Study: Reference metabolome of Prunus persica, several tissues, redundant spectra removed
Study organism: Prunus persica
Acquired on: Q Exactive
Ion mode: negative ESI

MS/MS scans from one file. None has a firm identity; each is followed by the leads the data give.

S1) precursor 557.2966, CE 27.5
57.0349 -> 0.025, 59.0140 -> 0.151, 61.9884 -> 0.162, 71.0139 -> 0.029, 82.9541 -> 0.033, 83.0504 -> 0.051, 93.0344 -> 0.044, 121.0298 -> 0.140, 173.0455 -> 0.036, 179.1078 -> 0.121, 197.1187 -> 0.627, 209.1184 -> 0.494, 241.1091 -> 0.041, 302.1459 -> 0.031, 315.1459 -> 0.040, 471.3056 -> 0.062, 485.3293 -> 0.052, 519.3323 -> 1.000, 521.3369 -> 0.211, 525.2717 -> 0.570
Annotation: Losses from the precursor: CH4O to 525.2717. Fragments with one fitting formula: 83.0504 C5H7O-, 59.0140 C2H3O2-.

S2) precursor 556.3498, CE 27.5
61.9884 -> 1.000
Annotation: Candidate ion formulas, none certain: C29H50NO9- (61% of fragment height).

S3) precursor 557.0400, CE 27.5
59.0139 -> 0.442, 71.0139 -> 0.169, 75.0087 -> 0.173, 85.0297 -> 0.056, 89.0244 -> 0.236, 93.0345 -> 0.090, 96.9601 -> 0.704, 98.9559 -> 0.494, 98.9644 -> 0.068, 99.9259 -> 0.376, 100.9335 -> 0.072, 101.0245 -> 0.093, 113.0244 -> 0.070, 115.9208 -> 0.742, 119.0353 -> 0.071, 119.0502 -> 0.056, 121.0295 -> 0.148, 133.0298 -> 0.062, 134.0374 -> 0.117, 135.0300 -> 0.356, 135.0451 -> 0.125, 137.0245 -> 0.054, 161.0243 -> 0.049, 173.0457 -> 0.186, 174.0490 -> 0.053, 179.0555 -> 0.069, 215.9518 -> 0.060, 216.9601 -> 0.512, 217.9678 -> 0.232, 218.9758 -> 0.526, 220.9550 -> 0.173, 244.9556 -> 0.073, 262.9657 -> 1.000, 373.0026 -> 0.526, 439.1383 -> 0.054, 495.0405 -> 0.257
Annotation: Fragments with one fitting formula: 173.0457 C7H9O5-, 89.0244 C3H5O3-, 59.0139 C2H3O2-. Possible markers: 89.0244 (lactate).

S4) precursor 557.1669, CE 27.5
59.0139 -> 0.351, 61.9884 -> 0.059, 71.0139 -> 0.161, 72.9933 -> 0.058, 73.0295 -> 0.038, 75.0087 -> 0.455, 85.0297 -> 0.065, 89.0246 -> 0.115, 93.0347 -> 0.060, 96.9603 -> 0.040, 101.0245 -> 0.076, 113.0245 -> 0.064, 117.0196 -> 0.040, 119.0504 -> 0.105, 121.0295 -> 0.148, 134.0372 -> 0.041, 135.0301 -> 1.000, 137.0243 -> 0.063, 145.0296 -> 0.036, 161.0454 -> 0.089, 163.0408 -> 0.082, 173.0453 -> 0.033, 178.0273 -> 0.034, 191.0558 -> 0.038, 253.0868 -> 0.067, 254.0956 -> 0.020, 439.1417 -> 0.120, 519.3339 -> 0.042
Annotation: Candidate ion formulas, none certain: C28H29O12- (94% of fragment height). If right, neutral C28H30O12, [M-H]-. Under C28H29O12-: main product ions: 135.0301 C4H7O5-, 75.0087 C2H3O3-, 71.0139 C3H3O2-, 59.0139 C2H3O2-.

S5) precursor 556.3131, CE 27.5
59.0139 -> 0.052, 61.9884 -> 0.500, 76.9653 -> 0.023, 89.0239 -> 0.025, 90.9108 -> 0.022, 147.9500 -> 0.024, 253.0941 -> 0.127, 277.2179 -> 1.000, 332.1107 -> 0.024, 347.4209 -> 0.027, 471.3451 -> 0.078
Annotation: Fragments with one fitting formula: 59.0139 C2H3O2-. Candidate ion formulas, none certain: C28H46NO10- (67% of fragment height).

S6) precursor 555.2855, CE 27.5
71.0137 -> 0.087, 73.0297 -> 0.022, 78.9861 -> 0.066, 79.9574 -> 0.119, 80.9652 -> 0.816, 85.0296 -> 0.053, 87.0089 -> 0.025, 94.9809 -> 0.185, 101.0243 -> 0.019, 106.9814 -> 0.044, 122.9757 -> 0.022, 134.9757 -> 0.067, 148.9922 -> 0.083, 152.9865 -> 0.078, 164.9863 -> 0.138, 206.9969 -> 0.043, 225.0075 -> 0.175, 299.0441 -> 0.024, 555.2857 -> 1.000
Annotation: Fragments: 225.0075 C6H9O7S-, 94.9809 CH3O3S-, 80.9652 HO3S-. Tentatively the lipid SQMG 16:0 (C25H48O11S, [M-H]-).

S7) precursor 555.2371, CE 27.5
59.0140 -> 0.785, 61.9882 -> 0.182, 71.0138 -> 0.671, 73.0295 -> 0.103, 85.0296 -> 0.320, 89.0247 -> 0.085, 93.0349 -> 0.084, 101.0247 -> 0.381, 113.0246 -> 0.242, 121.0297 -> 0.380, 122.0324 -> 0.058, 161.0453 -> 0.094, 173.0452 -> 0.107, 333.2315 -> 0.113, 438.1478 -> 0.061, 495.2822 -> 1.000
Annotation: Fragments with one fitting formula: 101.0247 C4H5O3-, 71.0138 C3H3O2-, 59.0140 C2H3O2-.

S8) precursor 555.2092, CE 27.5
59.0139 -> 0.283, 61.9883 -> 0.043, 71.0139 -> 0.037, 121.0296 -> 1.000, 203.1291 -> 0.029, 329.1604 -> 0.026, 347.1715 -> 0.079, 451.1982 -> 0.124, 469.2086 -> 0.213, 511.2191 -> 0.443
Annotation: Losses from the precursor: CO2 to 511.2191, C3H2O3 to 469.2086. Tentative composition C26H35O13-.
